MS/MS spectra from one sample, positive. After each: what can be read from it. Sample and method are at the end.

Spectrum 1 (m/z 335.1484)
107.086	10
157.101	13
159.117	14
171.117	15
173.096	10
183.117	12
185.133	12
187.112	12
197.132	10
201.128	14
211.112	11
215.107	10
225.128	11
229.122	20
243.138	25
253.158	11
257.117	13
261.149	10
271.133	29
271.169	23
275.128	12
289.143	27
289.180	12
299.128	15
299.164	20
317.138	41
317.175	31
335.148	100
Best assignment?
Likely formula C18H22O6 ([M+H]+, ion C18H23O6+). Confidence 0.74. Eluted at 6.4 min.
Annotated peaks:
  m/z 107.086 C8H11+
  m/z 157.101 C12H13+
  m/z 159.117 C12H15+
  m/z 171.117 C13H15+
  m/z 173.096 C12H13O+
  m/z 183.117 C14H15+
  m/z 185.133 C14H17+
  m/z 187.112 C13H15O+
  m/z 197.132 C15H17+
  m/z 201.128 C14H17O+
  m/z 211.112 C15H15O+
  m/z 215.107 C14H15O2+
  m/z 225.128 C16H17O+
  m/z 229.122 C15H17O2+
  m/z 243.138 C16H19O2+ (loss of C2H4O4)
  m/z 257.117 C16H17O3+ (loss of C2H6O3)
  m/z 261.149 C16H21O3+ (loss of C2H2O3)
  m/z 271.133 C17H19O3+ (loss of CH2O2 + H2O)
  m/z 275.128 C16H19O4+ (loss of C2H4O2)
  m/z 289.143 C17H21O4+ (loss of CH2O2)
  m/z 299.128 C18H19O4+ (loss of 2 H2O)
  m/z 317.138 C18H21O5+ (loss of H2O)
  m/z 335.148 precursor

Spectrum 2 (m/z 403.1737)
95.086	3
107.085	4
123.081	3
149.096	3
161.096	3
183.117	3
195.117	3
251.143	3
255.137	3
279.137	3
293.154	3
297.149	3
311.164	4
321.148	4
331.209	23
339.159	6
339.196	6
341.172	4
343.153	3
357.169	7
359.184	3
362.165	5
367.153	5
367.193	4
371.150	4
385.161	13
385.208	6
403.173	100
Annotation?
Ion formula probably C22H27O7+. A better scan would help confirm this. Confidence 0.88. Eluted at 6.4 min.
Annotated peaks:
  m/z 95.086 C7H11+
  m/z 107.085 C8H11+
  m/z 123.081 C8H11O+
  m/z 149.096 C10H13O+
  m/z 161.096 C11H13O+
  m/z 183.117 C14H15+
  m/z 195.117 C15H15+
  m/z 251.143 C18H19O+
  m/z 255.137 C17H19O2+
  m/z 279.137 C19H19O2+
  m/z 293.154 C20H21O2+
  m/z 297.149 C19H21O3+
  m/z 311.164 C20H23O3+ (loss of C2H4O4)
  m/z 321.148 C21H21O3+ (loss of CH6O4)
  m/z 339.159 C21H23O4+ (loss of CH2O2 + H2O)
  m/z 343.153 C20H23O5+ (loss of C2H4O2)
  m/z 357.169 C21H25O5+ (loss of CH2O2)
  m/z 371.150 C21H23O6+ (loss of CH4O)
  m/z 403.173 precursor

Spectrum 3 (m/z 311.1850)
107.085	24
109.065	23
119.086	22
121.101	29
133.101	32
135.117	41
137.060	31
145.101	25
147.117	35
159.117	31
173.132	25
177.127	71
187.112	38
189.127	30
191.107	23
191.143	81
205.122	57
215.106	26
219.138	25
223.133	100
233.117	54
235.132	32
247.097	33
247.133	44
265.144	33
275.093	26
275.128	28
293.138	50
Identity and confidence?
Likely formula C17H26O5 ([M+H]+, ion C17H27O5+). Confidence 0.81. Eluted at 6.4 min.
Annotated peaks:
  m/z 107.085 C8H11+
  m/z 109.065 C7H9O+
  m/z 119.086 C9H11+
  m/z 121.101 C9H13+
  m/z 133.101 C10H13+
  m/z 135.117 C10H15+
  m/z 137.060 C8H9O2+
  m/z 145.101 C11H13+
  m/z 147.117 C11H15+
  m/z 159.117 C12H15+
  m/z 173.132 C13H17+
  m/z 177.127 C12H17O+
  m/z 189.127 C13H17O+
  m/z 191.107 C12H15O2+
  m/z 191.143 C13H19O+
  m/z 205.122 C13H17O2+
  m/z 215.106 C14H15O2+ (loss of C3H12O3)
  m/z 219.138 C14H19O2+ (loss of C3H8O3)
  m/z 223.133 C13H19O3+ (loss of C4H8O2)
  m/z 233.117 C14H17O3+ (loss of C3H10O2)
  m/z 235.132 C14H19O3+ (loss of C3H8O2)
  m/z 247.133 C15H19O3+ (loss of C2H8O2)
  m/z 265.144 C15H21O4+ (loss of C2H6O)

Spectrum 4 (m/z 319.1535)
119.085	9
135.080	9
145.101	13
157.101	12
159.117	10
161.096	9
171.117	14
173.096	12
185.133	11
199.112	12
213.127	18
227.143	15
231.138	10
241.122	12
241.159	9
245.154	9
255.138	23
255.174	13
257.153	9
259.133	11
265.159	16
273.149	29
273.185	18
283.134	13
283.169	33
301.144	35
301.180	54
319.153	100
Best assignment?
Composition C18H23O5+; not identified further. May be an in-source fragment. Confidence 1.00. Eluted at 6.5 min.
Annotated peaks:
  m/z 119.085 C9H11+
  m/z 135.080 C9H11O+
  m/z 145.101 C11H13+
  m/z 157.101 C12H13+
  m/z 159.117 C12H15+
  m/z 161.096 C11H13O+
  m/z 171.117 C13H15+
  m/z 173.096 C12H13O+
  m/z 185.133 C14H17+
  m/z 199.112 C14H15O+
  m/z 213.127 C15H17O+
  m/z 227.143 C16H19O+ (loss of C2H4O4)
  m/z 231.138 C15H19O2+ (loss of C3H4O3)
  m/z 241.122 C16H17O2+ (loss of C2H6O3)
  m/z 241.159 C17H21O+ (loss of CH2O4)
  m/z 245.154 C16H21O2+ (loss of C2H2O3)
  m/z 255.138 C17H19O2+ (loss of CH2O2 + H2O)
  m/z 257.153 C17H21O2+ (loss of CH2O3)
  m/z 259.133 C16H19O3+ (loss of C2H4O2)
  m/z 273.149 C17H21O3+ (loss of CH2O2)
  m/z 283.134 C18H19O3+ (loss of 2 H2O)
  m/z 301.144 C18H21O4+ (loss of H2O)
  m/z 319.153 precursor

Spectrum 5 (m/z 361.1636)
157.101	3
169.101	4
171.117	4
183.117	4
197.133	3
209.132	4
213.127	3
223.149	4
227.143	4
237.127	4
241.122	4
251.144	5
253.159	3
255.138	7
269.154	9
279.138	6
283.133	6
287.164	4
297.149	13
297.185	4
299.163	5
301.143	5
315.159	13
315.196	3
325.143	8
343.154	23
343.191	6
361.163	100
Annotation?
Likely formula C20H24O6 ([M+H]+, ion C20H25O6+). Confidence 0.88. Eluted at 6.6 min.
Annotated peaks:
  m/z 157.101 C12H13+
  m/z 169.101 C13H13+
  m/z 171.117 C13H15+
  m/z 183.117 C14H15+
  m/z 197.133 C15H17+
  m/z 209.132 C16H17+
  m/z 213.127 C15H17O+
  m/z 223.149 C17H19+
  m/z 227.143 C16H19O+
  m/z 237.127 C17H17O+
  m/z 241.122 C16H17O2+
  m/z 251.144 C18H19O+
  m/z 253.159 C18H21O+
  m/z 255.138 C17H19O2+
  m/z 269.154 C18H21O2+ (loss of C2H4O4)
  m/z 279.138 C19H19O2+ (loss of CH6O4)
  m/z 283.133 C18H19O3+ (loss of C2H6O3)
  m/z 287.164 C18H23O3+ (loss of C2H2O3)
  m/z 297.149 C19H21O3+ (loss of CH2O2 + H2O)
  m/z 301.143 C18H21O4+ (loss of C2H4O2)
  m/z 315.159 C19H23O4+ (loss of CH2O2)
  m/z 325.143 C20H21O4+ (loss of 2 H2O)
  m/z 343.154 C20H23O5+ (loss of H2O)
  m/z 361.163 precursor

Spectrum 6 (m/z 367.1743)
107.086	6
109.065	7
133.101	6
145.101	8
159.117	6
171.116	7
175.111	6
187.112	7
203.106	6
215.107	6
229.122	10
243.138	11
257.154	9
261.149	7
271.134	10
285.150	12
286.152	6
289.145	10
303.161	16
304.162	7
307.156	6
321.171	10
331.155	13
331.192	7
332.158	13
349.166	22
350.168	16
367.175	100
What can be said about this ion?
Likely formula C19H26O7 ([M+H]+, ion C19H27O7+). Confidence 0.95. Eluted at 6.6 min.
Annotated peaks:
  m/z 107.086 C8H11+
  m/z 109.065 C7H9O+
  m/z 133.101 C10H13+
  m/z 145.101 C11H13+
  m/z 159.117 C12H15+
  m/z 171.116 C13H15+
  m/z 175.111 C12H15O+
  m/z 187.112 C13H15O+
  m/z 203.106 C13H15O2+
  m/z 215.107 C14H15O2+
  m/z 229.122 C15H17O2+
  m/z 243.138 C16H19O2+
  m/z 257.154 C17H21O2+
  m/z 261.149 C16H21O3+
  m/z 331.155 C19H23O5+ (loss of 2 H2O)
  m/z 367.175 precursor

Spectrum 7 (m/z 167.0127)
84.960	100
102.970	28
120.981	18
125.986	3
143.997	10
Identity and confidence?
Reads as inorganic or metal-containing ion. Confidence 0.80. Eluted at 6.6 min.

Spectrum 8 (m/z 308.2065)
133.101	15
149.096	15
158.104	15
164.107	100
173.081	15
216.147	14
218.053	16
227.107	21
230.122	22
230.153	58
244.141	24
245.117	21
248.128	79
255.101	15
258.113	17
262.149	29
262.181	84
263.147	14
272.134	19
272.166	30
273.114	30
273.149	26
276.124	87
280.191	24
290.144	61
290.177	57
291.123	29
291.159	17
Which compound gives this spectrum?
Ion formula probably C14H30NO6+. This spectrum alone may not be enough to confirm it. Some main peaks are unassigned, so the spectrum may be mixed. Eluted at 6.7 min.

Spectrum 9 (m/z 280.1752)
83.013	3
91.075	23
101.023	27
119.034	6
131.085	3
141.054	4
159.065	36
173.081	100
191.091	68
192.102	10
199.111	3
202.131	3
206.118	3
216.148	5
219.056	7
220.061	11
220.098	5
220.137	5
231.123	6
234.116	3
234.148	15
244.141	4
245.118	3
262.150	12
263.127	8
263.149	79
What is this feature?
Likely formula C12H22O6 ([M+NH4]+, ion C12H26NO6+). Confidence 0.96. Eluted at 6.7 min.
Annotated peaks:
  m/z 91.075 C4H11O2+
  m/z 101.023 C4H5O3+
  m/z 119.034 C4H7O4+
  m/z 141.054 C7H9O3+
  m/z 191.091 C8H15O5+ (loss of C4H11NO)
  m/z 192.102 C11H14NO2+ (loss of CH12O4)
  m/z 231.123 C11H19O5+ (loss of CH7NO)
  m/z 263.149 C12H23O6+ (loss of NH3)
Chance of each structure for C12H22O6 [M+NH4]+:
  bis(2-methoxypropyl) butanedioate, COC(C)COC(=O)CCC(=O)OCC(C)OC, p=0.15
  bis(3-methoxypropyl) butanedioate, COCCCOC(=O)CCC(=O)OCCCOC (in silico), p=0.13
  bis(2-methoxypropyl) 2-methylpropanedioate, COC(C)COC(=O)C(C)C(=O)OCC(C)OC, p=0.03
  bis(1-methoxypropan-2-yl) butanedioate, COCC(C)OC(=O)CCC(=O)OC(C)COC (in silico), p=0.03
  something else, p=0.66

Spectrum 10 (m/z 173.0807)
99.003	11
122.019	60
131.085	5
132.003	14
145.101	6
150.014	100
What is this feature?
Ion formula probably C8H13O4+. Another ion of the same compound would help confirm this. Some main peaks are unassigned, so the spectrum may be mixed. Eluted at 6.7 min.

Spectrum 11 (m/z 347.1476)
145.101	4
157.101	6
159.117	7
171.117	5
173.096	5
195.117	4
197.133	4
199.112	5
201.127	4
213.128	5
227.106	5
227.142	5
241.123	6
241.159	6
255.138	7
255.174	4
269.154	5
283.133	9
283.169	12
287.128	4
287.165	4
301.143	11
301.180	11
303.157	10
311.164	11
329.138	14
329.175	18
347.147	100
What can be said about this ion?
Neutral losses: H2O to 329.138, CH2O2 to 301.143, C6H8O6 to 171.117. Low-mass fragments fit 171.117 C13H15+, 159.117 C12H15+, 157.101 C12H13+, 145.101 C11H13+. Formula: undetermined. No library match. Eluted at 6.7 min.

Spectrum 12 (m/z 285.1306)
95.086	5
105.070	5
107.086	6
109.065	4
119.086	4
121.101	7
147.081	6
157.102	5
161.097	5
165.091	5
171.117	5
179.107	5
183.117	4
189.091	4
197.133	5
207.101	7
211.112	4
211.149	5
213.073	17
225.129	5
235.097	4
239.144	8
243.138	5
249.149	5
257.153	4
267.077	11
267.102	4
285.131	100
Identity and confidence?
Composition C12H22NaO6+; not identified further. A better scan would help confirm this. Confidence 0.90. Eluted at 6.7 min.
Annotated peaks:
  m/z 95.086 C7H11+
  m/z 105.070 C8H9+
  m/z 107.086 C8H11+
  m/z 109.065 C7H9O+
  m/z 119.086 C9H11+
  m/z 121.101 C9H13+
  m/z 147.081 C10H11O+
  m/z 161.097 C11H13O+
  m/z 165.091 C10H13O2+
  m/z 179.107 C11H15O2+
  m/z 189.091 C12H13O2+ (loss of H9NaO4)
  m/z 207.101 C12H15O3+ (loss of H7NaO3)
  m/z 213.073 C8H14NaO5+ (loss of C4H8O)
  m/z 285.131 precursor
Chance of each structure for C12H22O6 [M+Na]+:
  bis(2-ethoxyethyl) butanedioate, CCOCCOC(=O)CCC(=O)OCCOCC, p=0.10
  something else, p=0.90

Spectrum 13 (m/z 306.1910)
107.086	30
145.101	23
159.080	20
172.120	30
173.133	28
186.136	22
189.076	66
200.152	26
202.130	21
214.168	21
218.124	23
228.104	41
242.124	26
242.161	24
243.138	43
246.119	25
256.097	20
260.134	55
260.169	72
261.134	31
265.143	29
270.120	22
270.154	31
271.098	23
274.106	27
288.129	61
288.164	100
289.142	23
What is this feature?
Ion formula probably C14H28NO6+. A better scan would help confirm this. Eluted at 6.8 min.

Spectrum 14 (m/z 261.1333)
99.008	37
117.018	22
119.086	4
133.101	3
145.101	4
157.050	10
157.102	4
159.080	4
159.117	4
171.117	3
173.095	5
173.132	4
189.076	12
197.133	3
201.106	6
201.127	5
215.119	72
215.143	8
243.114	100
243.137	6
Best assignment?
Composition C12H21O6+; not identified further. A better scan would help confirm this. Some main peaks are unassigned, so the spectrum may be mixed. Eluted at 6.8 min.

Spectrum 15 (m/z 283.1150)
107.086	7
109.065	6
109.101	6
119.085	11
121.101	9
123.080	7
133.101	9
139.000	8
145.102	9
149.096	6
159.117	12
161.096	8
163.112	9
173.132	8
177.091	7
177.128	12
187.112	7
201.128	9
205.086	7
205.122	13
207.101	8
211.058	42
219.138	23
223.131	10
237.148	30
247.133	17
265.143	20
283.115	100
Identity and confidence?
Probably not a sample metabolite as such: calcium adduct ion, CaC12H23N2OS+. Confidence 0.50. Eluted at 6.9 min.

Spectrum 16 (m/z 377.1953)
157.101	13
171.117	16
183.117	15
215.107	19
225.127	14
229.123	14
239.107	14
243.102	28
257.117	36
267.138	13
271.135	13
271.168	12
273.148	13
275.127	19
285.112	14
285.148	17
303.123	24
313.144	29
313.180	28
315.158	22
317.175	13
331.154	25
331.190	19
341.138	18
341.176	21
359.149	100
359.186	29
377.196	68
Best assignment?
Likely formula C21H28O6 ([M+H]+, ion C21H29O6+). Confidence 0.86. Eluted at 6.9 min.
Annotated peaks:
  m/z 157.101 C12H13+
  m/z 171.117 C13H15+
  m/z 183.117 C14H15+
  m/z 215.107 C14H15O2+
  m/z 225.127 C16H17O+
  m/z 229.123 C15H17O2+
  m/z 243.102 C15H15O3+
  m/z 257.117 C16H17O3+
  m/z 267.138 C18H19O2+
  m/z 273.148 C17H21O3+
  m/z 275.127 C16H19O4+
  m/z 285.148 C18H21O3+ (loss of C3H8O3)
  m/z 303.123 C17H19O5+ (loss of C4H10O)
  m/z 313.144 C19H21O4+ (loss of C2H8O2)
  m/z 313.180 C20H25O3+ (loss of CH2O2 + H2O)
  m/z 315.158 C19H23O4+ (loss of C2H6O2)
  m/z 317.175 C19H25O4+ (loss of C2H4O2)
  m/z 331.154 C19H23O5+ (loss of C2H6O)
  m/z 331.190 C20H27O4+ (loss of CH2O2)
  m/z 341.176 C21H25O4+ (loss of 2 H2O)
  m/z 359.186 C21H27O5+ (loss of H2O)
  m/z 377.196 precursor

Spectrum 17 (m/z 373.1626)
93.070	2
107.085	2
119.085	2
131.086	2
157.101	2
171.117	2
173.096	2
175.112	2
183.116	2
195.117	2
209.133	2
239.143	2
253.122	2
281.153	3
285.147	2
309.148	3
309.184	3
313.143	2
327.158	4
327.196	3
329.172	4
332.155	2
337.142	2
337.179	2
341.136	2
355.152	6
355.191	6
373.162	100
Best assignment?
Neutral losses: H2O to 355.152, CO2 to 329.172, CH2O2 to 327.158, CH2O2 + H2O to 309.148. Low-mass fragments fit 171.117 C13H15+, 157.101 C12H13+, 131.086 C10H11+, 119.085 C9H11+, 107.085 C8H11+, 93.070 C7H9+. Formula: undetermined. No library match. Eluted at 7.0 min.

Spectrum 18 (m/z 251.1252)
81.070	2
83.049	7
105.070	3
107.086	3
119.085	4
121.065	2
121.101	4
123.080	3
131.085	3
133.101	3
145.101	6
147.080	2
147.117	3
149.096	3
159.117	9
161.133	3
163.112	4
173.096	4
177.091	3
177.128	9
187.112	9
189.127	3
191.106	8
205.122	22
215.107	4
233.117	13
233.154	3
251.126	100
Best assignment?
Likely formula C12H20O4 ([M+Na]+, ion C12H20NaO4+). Confidence 0.72. Eluted at 7.0 min.
Annotated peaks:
  m/z 81.070 C6H9+
  m/z 83.049 C5H7O+
  m/z 105.070 C8H9+
  m/z 107.086 C8H11+
  m/z 119.085 C9H11+
  m/z 121.065 C8H9O+
  m/z 121.101 C9H13+
  m/z 123.080 C8H11O+
  m/z 131.085 C10H11+
  m/z 133.101 C10H13+
  m/z 145.101 C11H13+
  m/z 147.080 C10H11O+
  m/z 147.117 C11H15+
  m/z 149.096 C10H13O+
  m/z 159.117 C12H15+ (loss of H5NaO4)
  m/z 163.112 C11H15O+ (loss of CH5NaO3)
  m/z 173.096 C12H13O+ (loss of H7NaO3)
  m/z 177.091 C11H13O2+ (loss of CH7NaO2)
  m/z 177.128 C12H17O+ (loss of H3NaO3)
  m/z 191.106 C12H15O2+ (loss of H5NaO2)
  m/z 251.126 precursor

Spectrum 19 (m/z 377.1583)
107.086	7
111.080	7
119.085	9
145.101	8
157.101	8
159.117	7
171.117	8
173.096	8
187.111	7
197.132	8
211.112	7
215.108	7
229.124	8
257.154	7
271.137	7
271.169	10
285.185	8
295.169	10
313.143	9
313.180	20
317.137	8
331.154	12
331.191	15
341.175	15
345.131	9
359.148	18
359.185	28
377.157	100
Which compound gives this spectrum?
Neutral losses: H2O to 359.148, CH2O2 to 331.154, C2H4O2 to 317.137, CH2O2 + H2O to 313.143. Low-mass fragments fit 171.117 C13H15+, 159.117 C12H15+, 157.101 C12H13+, 145.101 C11H13+, 119.085 C9H11+, 111.080 C7H11O+, 107.086 C8H11+. Formula: undetermined. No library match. Eluted at 7.0 min.

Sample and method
Source given for the study: environmental samples
Acquired on: Q Exactive
Run details: method: C18 reverse phase, Q Exactive, positive ESI; extract: solid phase extraction (PPL), methanol; material: dissolved organic matter from seawater (PPL extract); setting: oxycline
Project: Lab ETNP 2017 and 2018
